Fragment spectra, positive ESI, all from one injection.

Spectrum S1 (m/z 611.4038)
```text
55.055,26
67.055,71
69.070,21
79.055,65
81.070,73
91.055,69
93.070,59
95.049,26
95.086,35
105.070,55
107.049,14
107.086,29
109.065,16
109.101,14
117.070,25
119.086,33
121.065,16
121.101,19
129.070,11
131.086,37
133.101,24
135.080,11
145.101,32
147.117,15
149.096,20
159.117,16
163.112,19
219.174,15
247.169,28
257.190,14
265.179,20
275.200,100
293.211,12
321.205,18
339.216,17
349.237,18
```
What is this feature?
Low-mass fragments fit 159.117 C12H15+, 147.117 C11H15+, 145.101 C11H13+, 133.101 C10H13+, 131.086 C10H11+, 129.070 C10H9+, 121.101 C9H13+, 119.086 C9H11+, 117.070 C9H9+, 109.101 C8H13+, 109.065 C7H9O+, 107.086 C8H11+, 107.049 C7H7O+, 105.070 C8H9+, 95.086 C7H11+, 95.049 C6H7O+, 93.070 C7H9+, 91.055 C7H7+, 81.070 C6H9+, 79.055 C6H7+, 69.070 C5H9+, 67.055 C5H7+, 55.055 C4H7+. Candidate ion formulas, none certain: C36H55N2O6+, score 0.33. Eluted at 862 s.

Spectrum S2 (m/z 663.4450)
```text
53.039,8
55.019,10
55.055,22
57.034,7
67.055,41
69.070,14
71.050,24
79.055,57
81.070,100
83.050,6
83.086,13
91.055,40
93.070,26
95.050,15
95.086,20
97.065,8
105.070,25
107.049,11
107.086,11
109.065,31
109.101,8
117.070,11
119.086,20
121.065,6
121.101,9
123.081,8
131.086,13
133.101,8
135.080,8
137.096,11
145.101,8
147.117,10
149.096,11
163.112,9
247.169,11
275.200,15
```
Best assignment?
Ion formula probably C38H63O9+. Eluted at 878 s.
Peak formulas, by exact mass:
- 53.039 C4H5+
- 55.019 C3H3O+
- 55.055 C4H7+
- 57.034 C3H5O+
- 67.055 C5H7+
- 69.070 C5H9+
- 71.050 C4H7O+
- 79.055 C6H7+
- 81.070 C6H9+
- 83.050 C5H7O+
- 83.086 C6H11+
- 91.055 C7H7+
- 93.070 C7H9+
- 95.050 C6H7O+
- 95.086 C7H11+
- 97.065 C6H9O+
- 105.070 C8H9+
- 107.049 C7H7O+
- 107.086 C8H11+
- 109.065 C7H9O+
- 109.101 C8H13+
- 117.070 C9H9+
- 119.086 C9H11+
- 121.065 C8H9O+
- 121.101 C9H13+
- 123.081 C8H11O+
- 131.086 C10H11+
- 133.101 C10H13+
- 135.080 C9H11O+
- 137.096 C9H13O+
- 145.101 C11H13+
- 147.117 C11H15+
- 149.096 C10H13O+
- 163.112 C11H15O+
- 247.169 C16H23O2+
- 275.200 C18H27O2+

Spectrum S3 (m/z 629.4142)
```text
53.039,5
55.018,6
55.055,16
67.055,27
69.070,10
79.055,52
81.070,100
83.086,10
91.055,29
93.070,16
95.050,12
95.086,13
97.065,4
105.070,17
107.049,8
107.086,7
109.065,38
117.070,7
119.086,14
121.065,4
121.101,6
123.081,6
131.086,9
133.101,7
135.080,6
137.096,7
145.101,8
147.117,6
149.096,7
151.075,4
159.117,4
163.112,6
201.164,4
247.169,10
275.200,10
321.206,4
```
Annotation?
Low-mass fragments fit 147.117 C11H15+, 145.101 C11H13+, 133.101 C10H13+, 131.086 C10H11+, 121.101 C9H13+, 119.086 C9H11+, 117.070 C9H9+, 109.065 C7H9O+, 107.086 C8H11+, 107.049 C7H7O+, 105.070 C8H9+, 95.086 C7H11+, 95.050 C6H7O+, 93.070 C7H9+, 91.055 C7H7+, 83.086 C6H11+, 81.070 C6H9+, 79.055 C6H7+, 69.070 C5H9+, 67.055 C5H7+, 55.055 C4H7+, 55.018 C3H3O+. Candidate ion formulas, none certain: C36H57N2O7+, score 0.38. Eluted at 879 s.

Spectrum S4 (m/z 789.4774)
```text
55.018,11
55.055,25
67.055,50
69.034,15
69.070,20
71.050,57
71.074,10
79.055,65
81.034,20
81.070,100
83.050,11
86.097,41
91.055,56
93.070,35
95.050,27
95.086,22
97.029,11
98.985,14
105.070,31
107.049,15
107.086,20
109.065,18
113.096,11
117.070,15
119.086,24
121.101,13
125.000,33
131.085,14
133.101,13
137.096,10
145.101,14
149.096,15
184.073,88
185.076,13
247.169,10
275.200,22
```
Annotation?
Low-mass fragments fit 145.101 C11H13+, 133.101 C10H13+, 131.085 C10H11+, 121.101 C9H13+, 119.086 C9H11+, 117.070 C9H9+, 113.096 C7H13O+, 109.065 C7H9O+, 107.086 C8H11+, 107.049 C7H7O+, 105.070 C8H9+, 97.029 C5H5O2+, 95.086 C7H11+, 95.050 C6H7O+, 93.070 C7H9+, 91.055 C7H7+, 86.097 C5H12N+, 83.050 C5H7O+, 81.070 C6H9+, 81.034 C5H5O+, 79.055 C6H7+, 71.050 C4H7O+, 69.070 C5H9+, 69.034 C4H5O+, 67.055 C5H7+, 55.055 C4H7+, 55.018 C3H3O+. Eluted at 880 s.

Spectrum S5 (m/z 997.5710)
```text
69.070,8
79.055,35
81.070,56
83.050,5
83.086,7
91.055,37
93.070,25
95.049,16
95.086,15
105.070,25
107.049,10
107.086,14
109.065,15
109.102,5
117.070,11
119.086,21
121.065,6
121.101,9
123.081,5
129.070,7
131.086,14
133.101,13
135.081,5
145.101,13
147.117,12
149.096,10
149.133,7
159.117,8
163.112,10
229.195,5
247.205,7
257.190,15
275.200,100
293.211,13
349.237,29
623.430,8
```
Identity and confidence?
Ion formula probably C52H85O18+. Eluted at 887 s.
Peak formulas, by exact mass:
- 69.070 C5H9+
- 79.055 C6H7+
- 81.070 C6H9+
- 83.050 C5H7O+
- 83.086 C6H11+
- 91.055 C7H7+
- 93.070 C7H9+
- 95.049 C6H7O+
- 95.086 C7H11+
- 105.070 C8H9+
- 107.049 C7H7O+
- 107.086 C8H11+
- 109.065 C7H9O+
- 109.102 C8H13+
- 117.070 C9H9+
- 119.086 C9H11+
- 121.065 C8H9O+
- 121.101 C9H13+
- 123.081 C8H11O+
- 129.070 C10H9+
- 131.086 C10H11+
- 133.101 C10H13+
- 135.081 C9H11O+
- 145.101 C11H13+
- 147.117 C11H15+
- 149.096 C10H13O+
- 149.133 C11H17+
- 159.117 C12H15+
- 163.112 C11H15O+
- 229.195 C17H25+
- 247.205 C17H27O+
- 257.190 C18H25O+
- 275.200 C18H27O2+
- 293.211 C18H29O3+
- 349.237 C21H33O4+
- 623.430 C39H59O6+

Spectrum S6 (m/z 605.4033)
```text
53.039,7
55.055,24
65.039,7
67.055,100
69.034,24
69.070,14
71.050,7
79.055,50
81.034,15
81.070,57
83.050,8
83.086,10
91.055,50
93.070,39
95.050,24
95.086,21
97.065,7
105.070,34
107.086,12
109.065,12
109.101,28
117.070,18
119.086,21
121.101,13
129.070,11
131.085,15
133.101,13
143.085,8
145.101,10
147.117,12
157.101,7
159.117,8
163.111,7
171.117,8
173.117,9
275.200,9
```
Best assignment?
Ion formula probably C35H57O8+. Eluted at 887 s.
Peak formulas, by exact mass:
- 53.039 C4H5+
- 55.055 C4H7+
- 65.039 C5H5+
- 67.055 C5H7+
- 69.034 C4H5O+
- 69.070 C5H9+
- 71.050 C4H7O+
- 79.055 C6H7+
- 81.034 C5H5O+
- 81.070 C6H9+
- 83.050 C5H7O+
- 83.086 C6H11+
- 91.055 C7H7+
- 93.070 C7H9+
- 95.050 C6H7O+
- 95.086 C7H11+
- 97.065 C6H9O+
- 105.070 C8H9+
- 107.086 C8H11+
- 109.065 C7H9O+
- 109.101 C8H13+
- 117.070 C9H9+
- 119.086 C9H11+
- 121.101 C9H13+
- 129.070 C10H9+
- 131.085 C10H11+
- 133.101 C10H13+
- 143.085 C11H11+
- 145.101 C11H13+
- 147.117 C11H15+
- 157.101 C12H13+
- 159.117 C12H15+
- 163.111 C11H15O+
- 171.117 C13H15+
- 173.117 C9H17O3+
- 275.200 C18H27O2+

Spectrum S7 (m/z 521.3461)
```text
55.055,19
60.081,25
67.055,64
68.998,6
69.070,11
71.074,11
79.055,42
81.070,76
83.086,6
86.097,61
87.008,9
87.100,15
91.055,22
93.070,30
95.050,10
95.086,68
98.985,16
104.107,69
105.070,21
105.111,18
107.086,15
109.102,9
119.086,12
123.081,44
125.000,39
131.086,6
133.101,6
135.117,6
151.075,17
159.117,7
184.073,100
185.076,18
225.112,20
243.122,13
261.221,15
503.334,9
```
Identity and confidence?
Low-mass fragments fit 159.117 C12H15+, 135.117 C10H15+, 133.101 C10H13+, 131.086 C10H11+, 119.086 C9H11+, 109.102 C8H13+, 107.086 C8H11+, 105.070 C8H9+, 104.107 C5H14NO+, 95.086 C7H11+, 95.050 C6H7O+, 93.070 C7H9+, 91.055 C7H7+, 87.008 C3H3O3+, 86.097 C5H12N+, 83.086 C6H11+, 81.070 C6H9+, 79.055 C6H7+, 69.070 C5H9+, 67.055 C5H7+, 60.081 C3H10N+, 55.055 C4H7+. Eluted at 891 s.

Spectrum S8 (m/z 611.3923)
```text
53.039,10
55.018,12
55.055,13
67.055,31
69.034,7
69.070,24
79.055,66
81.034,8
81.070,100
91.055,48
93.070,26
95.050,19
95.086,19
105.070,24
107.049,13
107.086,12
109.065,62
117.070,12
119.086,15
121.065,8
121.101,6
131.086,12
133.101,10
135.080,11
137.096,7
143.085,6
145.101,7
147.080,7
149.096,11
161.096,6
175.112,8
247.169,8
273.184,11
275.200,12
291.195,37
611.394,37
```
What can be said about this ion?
Ion formula probably C37H55O7+. Eluted at 894 s.
Peak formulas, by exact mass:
- 53.039 C4H5+
- 55.018 C3H3O+
- 55.055 C4H7+
- 67.055 C5H7+
- 69.034 C4H5O+
- 69.070 C5H9+
- 79.055 C6H7+
- 81.034 C5H5O+
- 81.070 C6H9+
- 91.055 C7H7+
- 93.070 C7H9+
- 95.050 C6H7O+
- 95.086 C7H11+
- 105.070 C8H9+
- 107.049 C7H7O+
- 107.086 C8H11+
- 109.065 C7H9O+
- 117.070 C9H9+
- 119.086 C9H11+
- 121.065 C8H9O+
- 121.101 C9H13+
- 131.086 C10H11+
- 133.101 C10H13+
- 135.080 C9H11O+
- 137.096 C9H13O+
- 143.085 C11H11+
- 145.101 C11H13+
- 147.080 C10H11O+
- 149.096 C10H13O+
- 161.096 C11H13O+
- 175.112 C12H15O+
- 247.169 C16H23O2+
- 275.200 C18H27O2+
- 291.195 C18H27O3+
- 611.394 precursor

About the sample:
Sample origin: Arabidopsis thaliana
Instrument: Q Exactive
Sample: setting: ambient light; material: leaves; time: 0 h after wounding; treatment: wounding; genotype: sulfotransferase 2a mutant; extract: methanol-water (1:1); method: C18 reverse phase, positive ESI, Q Exactive
Dataset: Athaliana WT mutant 0-6h positive mode
